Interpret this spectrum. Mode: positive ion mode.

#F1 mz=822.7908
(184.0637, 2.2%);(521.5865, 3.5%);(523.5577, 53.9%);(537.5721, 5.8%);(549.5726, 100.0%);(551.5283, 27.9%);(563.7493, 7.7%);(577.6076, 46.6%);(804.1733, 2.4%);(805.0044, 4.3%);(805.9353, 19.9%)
Ion formula probably C52H104NO5+. A better scan would help confirm this. RT = 72.0 min

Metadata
Organism or sample type: Homo sapiens
Instrument: LTQ Orbitrap Velos
Preparation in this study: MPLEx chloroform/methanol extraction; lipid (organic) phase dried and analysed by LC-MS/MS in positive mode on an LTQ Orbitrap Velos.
Method: lipidomics, positive mode
Treatment: MERS-CoV delta16 mutant infection
Material: Calu-3 2B4 cells
Time: 0 hours
Title: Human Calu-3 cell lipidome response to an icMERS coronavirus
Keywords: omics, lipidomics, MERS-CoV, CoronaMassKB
